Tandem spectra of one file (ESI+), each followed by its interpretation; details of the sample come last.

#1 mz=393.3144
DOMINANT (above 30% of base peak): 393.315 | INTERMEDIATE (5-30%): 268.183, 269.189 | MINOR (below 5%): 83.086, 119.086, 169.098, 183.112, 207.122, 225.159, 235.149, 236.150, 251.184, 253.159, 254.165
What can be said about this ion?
Tentative formulas, best first: C28H41O+ (score 0.61, explains 53%). Assuming C28H41O+: main product ions: 269.189 C19H25O+, 253.159 C18H21O+, 119.086 C9H11+, 83.086 C6H11+. It comes off at 8.2 min.

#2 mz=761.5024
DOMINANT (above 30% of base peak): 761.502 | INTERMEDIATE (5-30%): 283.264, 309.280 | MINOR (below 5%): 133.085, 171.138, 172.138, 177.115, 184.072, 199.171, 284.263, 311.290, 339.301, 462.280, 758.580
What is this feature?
No confident match or formula. It comes off at 5.5 min.

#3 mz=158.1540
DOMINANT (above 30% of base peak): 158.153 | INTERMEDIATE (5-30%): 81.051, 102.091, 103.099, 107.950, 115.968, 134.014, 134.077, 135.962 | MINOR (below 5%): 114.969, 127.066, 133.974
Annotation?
Likely formula C9H19NO ([M+H]+, ion C9H20NO+). It comes off at 3.0 min.

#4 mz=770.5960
DOMINANT (above 30% of base peak): 311.294 [C20H39O2+], 770.599 [C40H84NO12+ precursor] | INTERMEDIATE (5-30%): 89.059 [C4H9O2+], 133.085 [C6H13O3+], 143.107 [C8H15O2+], 255.231 [C16H31O2+], 312.299, 725.541 [C38H77O12+ (C2H7N lost)] | MINOR (below 5%): 171.139, 177.111 [C8H17O4+], 227.202
Which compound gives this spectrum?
Tentatively CCCCCCCCCCCCCCCCCC(=O)OCCOCCOCCOCCOCCOCCOCCOCCOCCOCCOCC or a related isomer (C40H80O12, [M+NH4]+). A better scan would help confirm this. It comes off at 6.1 min.
Candidates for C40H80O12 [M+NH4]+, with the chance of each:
- 0.52 CCCCCCCCCCCCCCCCCC(=O)OCCOCCOCCOCCOCCOCCOCCOCCOCCOCCOCC
- 0.48 none of these

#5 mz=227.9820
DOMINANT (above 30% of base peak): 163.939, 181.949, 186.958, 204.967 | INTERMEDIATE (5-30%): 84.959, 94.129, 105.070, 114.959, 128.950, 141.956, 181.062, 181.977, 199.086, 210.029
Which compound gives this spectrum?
Likely inorganic or metal-containing ion. It comes off at 1.9 min.

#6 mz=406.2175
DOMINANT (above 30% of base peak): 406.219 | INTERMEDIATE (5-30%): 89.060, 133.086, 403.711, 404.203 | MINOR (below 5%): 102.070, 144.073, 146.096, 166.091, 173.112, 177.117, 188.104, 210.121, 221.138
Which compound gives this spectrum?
Fragments with one fitting formula: 146.096 C10H12N+, 89.060 C4H9O2+. It comes off at 2.4 min.

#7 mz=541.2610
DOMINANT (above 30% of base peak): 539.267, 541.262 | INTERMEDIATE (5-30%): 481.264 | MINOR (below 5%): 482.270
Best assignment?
Ion formula C22H46KO12+; adduct and structure open. This ion alone may not settle the call. It comes off at 0.7 min.

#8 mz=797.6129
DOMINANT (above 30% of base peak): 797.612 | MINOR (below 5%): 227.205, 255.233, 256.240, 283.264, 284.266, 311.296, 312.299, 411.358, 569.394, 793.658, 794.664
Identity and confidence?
Tentative composition C44H86NaO10+. This ion alone may not settle the call. It comes off at 8.9 min.

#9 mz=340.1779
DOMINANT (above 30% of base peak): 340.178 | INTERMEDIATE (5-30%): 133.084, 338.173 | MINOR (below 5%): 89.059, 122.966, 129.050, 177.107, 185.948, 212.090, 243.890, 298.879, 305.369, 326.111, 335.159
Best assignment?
Fragments with one fitting formula: 89.059 C4H9O2+. It comes off at 1.6 min.

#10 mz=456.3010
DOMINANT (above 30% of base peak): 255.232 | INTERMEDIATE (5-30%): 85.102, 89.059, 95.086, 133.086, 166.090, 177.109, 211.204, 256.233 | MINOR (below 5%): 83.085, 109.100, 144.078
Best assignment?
Fragments with one fitting formula: 95.086 C7H11+, 89.059 C4H9O2+. It comes off at 4.7 min.

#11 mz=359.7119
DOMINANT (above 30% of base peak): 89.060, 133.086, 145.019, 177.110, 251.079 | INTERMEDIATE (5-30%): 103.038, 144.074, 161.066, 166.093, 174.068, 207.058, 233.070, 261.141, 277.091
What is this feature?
Fragments with one fitting formula: 133.086 C6H13O3+, 103.038 C4H7O3+, 89.060 C4H9O2+. It comes off at 2.2 min.

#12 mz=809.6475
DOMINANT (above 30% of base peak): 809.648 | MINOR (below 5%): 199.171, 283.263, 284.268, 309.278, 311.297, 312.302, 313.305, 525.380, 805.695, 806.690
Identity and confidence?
Tentative composition C46H90NaO9+. This ion alone may not settle the call. It comes off at 8.1 min.

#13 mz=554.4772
DOMINANT (above 30% of base peak): 76.039 [C2H6NO2+], 237.220 [C16H29O+], 312.254 [C18H34NO3+], 330.264 [C18H36NO4+] | INTERMEDIATE (5-30%): 83.086 [C6H11+], 95.086 [C7H11+], 97.099, 121.099, 149.133 [C11H17+], 219.210 [C16H27+], 238.226, 282.280 [C18H36NO+], 313.254, 331.265
What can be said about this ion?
Tentatively CC(C)CCCCCCCCCCCC(=O)OC(CCCCCCCCCCC(C)C)CC(=O)NCC(=O)O or a related isomer (C33H63NO5, [M+H]+). Class: Carboxylic acids and derivatives. It comes off at 8.4 min.
Candidates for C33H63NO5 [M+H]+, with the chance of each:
- 0.15 CC(C)CCCCCCCCCCCC(=O)OC(CCCCCCCCCCC(C)C)CC(=O)NCC(=O)O
- 0.10 Topostin B-553, CCCCCCCCCCCCCC(CC(=O)NCC(=O)O)OC(=O)CCCCCCCCCCCC(C)C
- 0.75 none of these

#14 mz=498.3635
DOMINANT (above 30% of base peak): 199.169 [C12H23O2+ from *CCOC(=O)CCCCCCCCC] | INTERMEDIATE (5-30%): 200.174 | MINOR (below 5%): 481.334 [C24H49O9+ (NH3 lost)]
Annotation?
[M+NH4]+ of C24H48O9, probably CCCCCCCCCC(=O)OCCOCCOCCOCCOCCOCCOCCO. Class: Fatty Acyls. It comes off at 3.7 min.
Candidates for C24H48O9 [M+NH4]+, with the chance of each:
- 0.72 CCCCCCCCCC(=O)OCCOCCOCCOCCOCCOCCOCCO
- 0.28 none of these

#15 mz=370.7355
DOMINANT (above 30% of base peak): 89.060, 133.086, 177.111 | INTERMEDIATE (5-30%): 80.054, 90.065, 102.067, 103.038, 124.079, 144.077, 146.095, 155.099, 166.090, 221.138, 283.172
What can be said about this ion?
Fragments with one fitting formula: 133.086 C6H13O3+, 103.038 C4H7O3+, 89.060 C4H9O2+. It comes off at 2.3 min.

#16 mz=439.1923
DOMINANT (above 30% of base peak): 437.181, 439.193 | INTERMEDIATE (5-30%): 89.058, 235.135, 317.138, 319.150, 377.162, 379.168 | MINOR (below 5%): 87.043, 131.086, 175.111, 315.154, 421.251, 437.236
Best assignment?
Tentative composition C20H32NaO9+. A better scan would help confirm this. It comes off at 2.9 min.

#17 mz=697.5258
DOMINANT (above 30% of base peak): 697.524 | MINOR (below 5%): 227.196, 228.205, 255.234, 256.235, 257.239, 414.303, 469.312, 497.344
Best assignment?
Tentative composition C38H74NaO9+. This ion alone may not settle the call. It comes off at 8.1 min.

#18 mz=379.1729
DOMINANT (above 30% of base peak): 319.150 [C16H24NaO5+ (C2H4O2 lost)], 379.172 [C18H28NaO7+ precursor] | INTERMEDIATE (5-30%): 320.152, 377.232 | MINOR (below 5%): 121.100, 124.011, 135.090, 199.105, 227.201 [C14H27O2+], 297.172, 301.177 [C17H26NaO3+ (CH2O4 lost)], 321.170 [C18H25O5+ (H3NaO2 lost)], 322.160, 377.166
Identity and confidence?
Tentative composition C18H28NaO7+. It comes off at 3.0 min.

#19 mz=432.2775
DOMINANT (above 30% of base peak): 89.059 [C4H9O2+ from *CCOCCO], 133.085 [C6H13O3+ from *CCOCCOCCO], 177.112 [C8H17O4+ from *CCOCCOCCOCCO], 415.253 [C18H39O10+ (NH3 lost)] | INTERMEDIATE (5-30%): 103.038 [C4H7O3+], 221.137 [C10H21O5+ from *CCOCCOCCOCCOCCO], 371.225 [C16H35O9+ from *OCCOCCOCCOCCOCCOCCOCCOCCO], 416.255, 432.276 [C18H42NO10+ precursor] | MINOR (below 5%): 90.062, 134.089, 178.112, 239.149 [C10H23O6+ from *OCCOCCOCCOCCOCCO], 327.196
What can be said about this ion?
[M+NH4]+ of C18H38O10, probably Nonaethylene glycol, OCCOCCOCCOCCOCCOCCOCCOCCOCCO. Class: Organooxygen compounds. It comes off at 0.5 min.
Candidates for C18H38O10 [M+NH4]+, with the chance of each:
- 0.85 Nonaethylene glycol, OCCOCCOCCOCCOCCOCCOCCOCCOCCO
- 0.15 none of these

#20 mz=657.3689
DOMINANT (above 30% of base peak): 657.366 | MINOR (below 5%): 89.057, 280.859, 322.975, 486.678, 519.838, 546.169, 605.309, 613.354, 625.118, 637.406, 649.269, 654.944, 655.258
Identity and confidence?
Tentative composition C28H58NaO15+. This ion alone may not settle the call. It comes off at 1.4 min.

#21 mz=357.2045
DOMINANT (above 30% of base peak): 119.085 [C9H11+], 121.064 [C8H9O+], 135.079, 147.081 [C10H11O+], 265.158 [C19H21O+ (C3H8O3 lost)], 293.188 [C21H25O+ (CH2O2 + H2O lost)], 311.202 [C21H27O2+ (CH2O2 lost)], 339.195 [C22H27O3+ (H2O lost)] | INTERMEDIATE (5-30%): 109.103, 161.097, 171.079, 173.094, 177.128 [C12H17O+], 340.196
Best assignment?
Tentative composition C22H29O4+. This ion alone may not settle the call. It comes off at 2.9 min.

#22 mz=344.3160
DOMINANT (above 30% of base peak): 88.075 [C4H10NO+], 282.280 [C18H36NO+ (C2H6O2 lost)], 300.288 [C18H38NO2+ (C2H4O lost)], 344.316 [C20H42NO3+ precursor] | INTERMEDIATE (5-30%): 81.070 [C6H9+], 106.057, 111.077, 236.237, 252.267 [C17H34N+ (C3H8O3 lost)], 270.281, 280.300 [C19H38N+ (CH2O2 + H2O lost)], 301.219, 326.307, 342.366
What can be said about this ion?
Likely formula C20H41NO3 ([M+H]+, ion C20H42NO3+). It comes off at 5.2 min.

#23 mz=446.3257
DOMINANT (above 30% of base peak): 428.315 [C27H42NO3+ (H2O lost)] | INTERMEDIATE (5-30%): 128.071 [C6H10NO2+], 161.131, 429.319
What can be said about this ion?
Tentative composition C27H44NO4+. A better scan would help confirm this. It comes off at 3.0 min.

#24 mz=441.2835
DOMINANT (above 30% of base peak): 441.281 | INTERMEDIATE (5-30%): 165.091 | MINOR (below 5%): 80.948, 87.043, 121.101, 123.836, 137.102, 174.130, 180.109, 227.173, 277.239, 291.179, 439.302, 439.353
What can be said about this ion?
Fragments with one fitting formula: 121.101 C9H13+, 87.043 C4H7O2+. It comes off at 5.2 min.

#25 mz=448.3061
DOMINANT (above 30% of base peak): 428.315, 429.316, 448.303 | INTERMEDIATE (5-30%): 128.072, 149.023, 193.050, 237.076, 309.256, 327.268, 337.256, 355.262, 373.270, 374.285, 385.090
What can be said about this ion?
Tentative composition C26H42NO5+. It comes off at 3.0 min.

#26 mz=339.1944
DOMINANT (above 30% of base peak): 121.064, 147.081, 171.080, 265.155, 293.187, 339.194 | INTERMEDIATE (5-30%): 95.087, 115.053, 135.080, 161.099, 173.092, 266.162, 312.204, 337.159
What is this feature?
Tentative composition C22H27O3+. It comes off at 2.9 min.

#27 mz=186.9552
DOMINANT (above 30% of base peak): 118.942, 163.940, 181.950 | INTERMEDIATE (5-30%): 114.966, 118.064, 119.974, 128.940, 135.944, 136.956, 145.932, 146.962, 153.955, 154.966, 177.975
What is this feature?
Likely inorganic or metal-containing ion. It comes off at 0.5 min.

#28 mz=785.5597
DOMINANT (above 30% of base peak): 283.262 [C18H35O2+] | INTERMEDIATE (5-30%): 89.059 [C4H9O2+], 133.085 [C6H13O3+], 171.137 [C10H19O2+], 177.112 [C8H17O4+], 199.169 [C12H23O2+], 284.266
Identity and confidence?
Tentatively CCCCCCCCCCCCCCCC(=O)OCCOCCOCCOCCOCCOCCOCCOCCOCCOCCOCCOCCO or a related isomer (C40H80O14, [M+H]+). It comes off at 5.4 min.
Candidates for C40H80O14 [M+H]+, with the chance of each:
- 0.66 CCCCCCCCCCCCCCCC(=O)OCCOCCOCCOCCOCCOCCOCCOCCOCCOCCOCCOCCO
- 0.34 none of these

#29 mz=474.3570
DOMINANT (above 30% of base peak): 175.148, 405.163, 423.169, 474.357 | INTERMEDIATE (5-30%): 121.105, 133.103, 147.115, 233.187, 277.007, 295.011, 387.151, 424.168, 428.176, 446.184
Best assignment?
Tentative composition C29H48NO4+. Some main peaks are unassigned, so the spectrum may be mixed. It comes off at 3.4 min.

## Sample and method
Source: Homo sapiens
Mass spectrometer: maXis
Method: maXis QTOF LC-MS
Project: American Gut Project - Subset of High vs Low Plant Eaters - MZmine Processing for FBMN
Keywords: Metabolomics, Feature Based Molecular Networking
